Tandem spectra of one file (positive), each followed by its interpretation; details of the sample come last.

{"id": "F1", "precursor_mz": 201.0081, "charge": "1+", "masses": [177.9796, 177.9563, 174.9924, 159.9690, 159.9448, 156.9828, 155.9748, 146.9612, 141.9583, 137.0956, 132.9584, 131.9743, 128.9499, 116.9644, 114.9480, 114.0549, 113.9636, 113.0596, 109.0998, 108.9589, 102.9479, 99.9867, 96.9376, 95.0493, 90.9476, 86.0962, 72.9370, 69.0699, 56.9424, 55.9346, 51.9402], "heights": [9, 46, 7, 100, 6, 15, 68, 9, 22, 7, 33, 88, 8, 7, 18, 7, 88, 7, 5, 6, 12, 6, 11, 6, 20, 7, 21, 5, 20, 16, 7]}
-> Likely inorganic or metal-containing ion. It comes off at 1.5 min.

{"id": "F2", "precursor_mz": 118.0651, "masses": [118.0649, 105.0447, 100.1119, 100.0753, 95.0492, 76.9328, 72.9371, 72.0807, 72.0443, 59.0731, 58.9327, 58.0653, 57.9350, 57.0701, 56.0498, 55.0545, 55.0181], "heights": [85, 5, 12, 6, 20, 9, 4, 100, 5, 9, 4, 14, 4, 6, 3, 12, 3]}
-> Ion formula C8H8N+; adduct and structure open. It comes off at 1.5 min.

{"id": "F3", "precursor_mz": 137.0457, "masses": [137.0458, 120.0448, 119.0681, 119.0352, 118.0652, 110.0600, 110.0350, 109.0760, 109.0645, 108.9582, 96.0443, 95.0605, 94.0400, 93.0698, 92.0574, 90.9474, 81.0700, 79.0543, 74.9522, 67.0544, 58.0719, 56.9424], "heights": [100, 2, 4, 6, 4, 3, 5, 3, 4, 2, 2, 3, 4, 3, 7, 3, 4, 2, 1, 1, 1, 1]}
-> Likely formula C5H4N4O ([M+H]+, ion C5H5N4O+). It comes off at 1.6 min.

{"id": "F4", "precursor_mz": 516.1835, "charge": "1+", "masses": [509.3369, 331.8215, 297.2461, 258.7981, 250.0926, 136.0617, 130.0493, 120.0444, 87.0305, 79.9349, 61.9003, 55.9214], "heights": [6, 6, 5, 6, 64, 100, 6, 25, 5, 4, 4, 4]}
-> Likely formula C22H25N7O8 ([M+H]+, ion C22H26N7O8+). It comes off at 1.6 min.
Fragment ions: 136.0617 = C5H6N5+; 130.0493 = C5H8NO3+; 120.0444 = C7H6NO+

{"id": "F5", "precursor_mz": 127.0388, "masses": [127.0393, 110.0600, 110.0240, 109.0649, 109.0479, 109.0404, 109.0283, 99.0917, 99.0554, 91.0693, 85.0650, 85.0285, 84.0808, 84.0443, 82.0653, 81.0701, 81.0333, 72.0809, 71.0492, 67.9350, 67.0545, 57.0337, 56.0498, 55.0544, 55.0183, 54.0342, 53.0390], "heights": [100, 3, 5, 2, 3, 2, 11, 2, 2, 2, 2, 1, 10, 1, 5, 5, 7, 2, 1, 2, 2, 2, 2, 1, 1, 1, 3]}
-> Neutral losses: H2O to 109.0283, C2H2O to 85.0285, CH2O2 to 81.0333, C2H2O3 to 53.0390. Fragments with one fitting formula: 109.0283 C6H5O2+, 85.0285 C4H5O2+, 81.0333 C5H5O+, 71.0492 C4H7O+, 67.0545 C5H7+, 57.0337 C3H5O+, 55.0544 C4H7+, 55.0183 C3H3O+, 54.0342 C3H4N+, 53.0390 C4H5+. No confident formula. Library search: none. It comes off at 1.6 min.

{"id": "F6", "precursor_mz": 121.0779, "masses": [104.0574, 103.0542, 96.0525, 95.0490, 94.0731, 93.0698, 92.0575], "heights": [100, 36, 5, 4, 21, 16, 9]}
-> Fragments with one fitting formula: 93.0698 C7H9+. No confident formula. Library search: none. It comes off at 1.6 min.

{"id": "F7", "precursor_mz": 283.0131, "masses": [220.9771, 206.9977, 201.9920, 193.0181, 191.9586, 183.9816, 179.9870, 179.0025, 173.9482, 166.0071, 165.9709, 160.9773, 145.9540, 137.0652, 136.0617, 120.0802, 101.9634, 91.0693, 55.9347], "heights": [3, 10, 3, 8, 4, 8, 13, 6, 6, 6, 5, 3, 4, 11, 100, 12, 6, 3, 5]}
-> Reads as iron adduct ion (FeC10H13NO5+). It comes off at 1.7 min.

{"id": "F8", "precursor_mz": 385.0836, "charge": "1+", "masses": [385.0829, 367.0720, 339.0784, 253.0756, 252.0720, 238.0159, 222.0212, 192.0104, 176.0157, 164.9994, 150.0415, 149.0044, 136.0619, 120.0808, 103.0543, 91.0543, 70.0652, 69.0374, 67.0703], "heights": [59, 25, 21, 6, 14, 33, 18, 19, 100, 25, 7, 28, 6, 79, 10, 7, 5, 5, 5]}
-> Neutral losses: CH2O2 to 339.0784. Fragments with one fitting formula: 103.0543 C8H7+, 91.0543 C7H7+, 70.0652 C4H8N+. No confident formula. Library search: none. It comes off at 1.7 min.

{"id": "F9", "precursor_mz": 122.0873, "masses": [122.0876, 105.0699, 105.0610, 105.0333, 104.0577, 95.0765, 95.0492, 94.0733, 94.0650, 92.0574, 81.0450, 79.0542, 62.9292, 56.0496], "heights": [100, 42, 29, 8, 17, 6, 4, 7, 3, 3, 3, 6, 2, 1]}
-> Neutral losses: NH3 to 105.0610, HCN to 95.0765. No confident formula. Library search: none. It comes off at 1.7 min.

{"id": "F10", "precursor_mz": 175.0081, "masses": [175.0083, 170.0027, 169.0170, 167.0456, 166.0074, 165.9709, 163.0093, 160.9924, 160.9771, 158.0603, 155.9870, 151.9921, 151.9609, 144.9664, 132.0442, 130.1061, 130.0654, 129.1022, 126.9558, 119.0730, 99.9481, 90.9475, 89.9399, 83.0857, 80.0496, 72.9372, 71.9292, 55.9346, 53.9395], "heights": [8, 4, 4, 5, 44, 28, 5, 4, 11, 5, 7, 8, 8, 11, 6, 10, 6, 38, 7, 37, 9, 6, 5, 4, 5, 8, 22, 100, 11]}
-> Reads as iron adduct ion (FeC8H9N+). It comes off at 1.7 min.

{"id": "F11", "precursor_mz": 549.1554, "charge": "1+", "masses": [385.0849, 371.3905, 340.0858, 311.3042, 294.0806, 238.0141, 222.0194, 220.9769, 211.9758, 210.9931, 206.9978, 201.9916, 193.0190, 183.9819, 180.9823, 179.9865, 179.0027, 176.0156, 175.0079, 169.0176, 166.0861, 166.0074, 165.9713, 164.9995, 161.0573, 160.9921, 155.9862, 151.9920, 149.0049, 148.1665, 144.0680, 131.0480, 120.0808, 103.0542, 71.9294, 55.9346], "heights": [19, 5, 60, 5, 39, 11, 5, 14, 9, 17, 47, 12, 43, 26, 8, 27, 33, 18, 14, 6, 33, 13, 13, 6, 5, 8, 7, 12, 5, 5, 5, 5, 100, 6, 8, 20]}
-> Fragments with one fitting formula: 103.0542 C8H7+. No confident formula. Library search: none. It comes off at 1.7 min.

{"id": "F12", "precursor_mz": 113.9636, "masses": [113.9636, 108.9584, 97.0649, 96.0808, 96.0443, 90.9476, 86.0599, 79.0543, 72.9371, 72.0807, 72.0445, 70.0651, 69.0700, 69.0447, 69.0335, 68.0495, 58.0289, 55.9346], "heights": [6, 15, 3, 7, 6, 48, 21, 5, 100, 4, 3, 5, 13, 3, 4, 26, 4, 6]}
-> Reads as iron adduct ion (FeC2H4NO+). It comes off at 1.7 min.

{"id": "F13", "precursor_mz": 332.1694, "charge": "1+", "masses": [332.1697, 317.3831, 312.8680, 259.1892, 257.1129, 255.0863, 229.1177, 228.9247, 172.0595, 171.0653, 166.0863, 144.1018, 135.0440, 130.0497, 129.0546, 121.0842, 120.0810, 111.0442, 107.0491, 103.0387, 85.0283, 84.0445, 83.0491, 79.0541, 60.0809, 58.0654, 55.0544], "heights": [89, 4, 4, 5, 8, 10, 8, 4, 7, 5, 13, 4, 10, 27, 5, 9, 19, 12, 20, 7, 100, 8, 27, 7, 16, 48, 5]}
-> Likely the lipid CAR 8:2;O3 (C15H25NO7, [M+H]+). It comes off at 1.7 min.
Fragment ions: 332.1697 = precursor; 255.0863 = C12H15O6+ (loss of C3H11NO); 172.0595 = C7H10NO4+ (loss of C8H16O3); 171.0653 = C8H11O4+ (loss of C7H15NO3); 166.0863 = C9H12NO2+ (loss of C6H14O5); 144.1018 = C7H14NO2+ (loss of C8H12O5); 135.0440 = C8H7O2+ (loss of C7H19NO5); 130.0497 = C5H8NO3+; 129.0546 = C6H9O3+; 111.0442 = C6H7O2+; 107.0491 = C7H7O+; 103.0387 = C4H7O3+; 85.0283 = C4H5O2+; 84.0445 = C4H6NO+; 83.0491 = C5H7O+; 79.0541 = C6H7+; 60.0809 = C3H10N+; 58.0654 = C3H8N+; 55.0544 = C4H7+

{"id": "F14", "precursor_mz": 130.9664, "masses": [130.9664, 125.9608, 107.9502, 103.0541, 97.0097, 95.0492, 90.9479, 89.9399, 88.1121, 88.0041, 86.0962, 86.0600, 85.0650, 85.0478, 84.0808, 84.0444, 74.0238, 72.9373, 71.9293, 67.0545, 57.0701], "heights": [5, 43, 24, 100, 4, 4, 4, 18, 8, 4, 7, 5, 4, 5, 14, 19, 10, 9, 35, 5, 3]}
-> Reads as iron adduct ion (FeC2H5NO2+). It comes off at 1.8 min.

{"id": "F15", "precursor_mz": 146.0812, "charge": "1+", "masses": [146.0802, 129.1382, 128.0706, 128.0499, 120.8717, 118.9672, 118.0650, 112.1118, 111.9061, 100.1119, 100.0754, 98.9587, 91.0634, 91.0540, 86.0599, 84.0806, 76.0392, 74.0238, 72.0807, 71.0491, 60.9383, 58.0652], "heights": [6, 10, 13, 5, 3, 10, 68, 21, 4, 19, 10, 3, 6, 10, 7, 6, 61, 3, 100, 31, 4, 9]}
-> Tentatively N-Isobutyrylglycine, CC(C)C(=O)NCC(=O)O (C6H11NO3, [M+H]+). Class: Carboxylic acids and derivatives. It comes off at 1.8 min.
Fragment ions: 146.0802 = precursor; 128.0706 = C6H10NO2+ (loss of H2O); 100.0754 = C5H10NO+ (loss of CH2O2); 86.0599 = C4H8NO+ (loss of C2H4O2); 84.0806 = C5H10N+ (loss of CH2O3); 76.0392 = C2H6NO2+ (loss of C4H6O); 72.0807 = C4H10N+ (loss of C2H2O3); 71.0491 = C4H7O+ (loss of C2H5NO2); 58.0652 = C3H8N+ (loss of C3H4O3)
Structure candidates for C6H11NO3 [M+H]+, most likely first: N-Isobutyrylglycine, CC(C)C(=O)NCC(=O)O (65%); N-butyrylglycine, CCCC(=O)NCC(=O)O (7%); not listed (28%)

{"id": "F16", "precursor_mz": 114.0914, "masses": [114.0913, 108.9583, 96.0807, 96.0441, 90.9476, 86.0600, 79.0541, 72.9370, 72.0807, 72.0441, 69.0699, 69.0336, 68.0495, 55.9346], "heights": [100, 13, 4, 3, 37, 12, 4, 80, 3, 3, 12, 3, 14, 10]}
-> Likely formula C6H11NO ([M+H]+, ion C6H12NO+). It comes off at 2.0 min.

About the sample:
Organism or sample type: Mus musculus
Mass spectrometer: Q Exactive
Study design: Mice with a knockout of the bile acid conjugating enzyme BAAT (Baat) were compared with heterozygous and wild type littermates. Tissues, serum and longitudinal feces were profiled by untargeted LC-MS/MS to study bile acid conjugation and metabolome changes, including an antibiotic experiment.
Extract: 70% methanol
Material: liver
Title: BAAT knockout mouse metabolome
MassIVE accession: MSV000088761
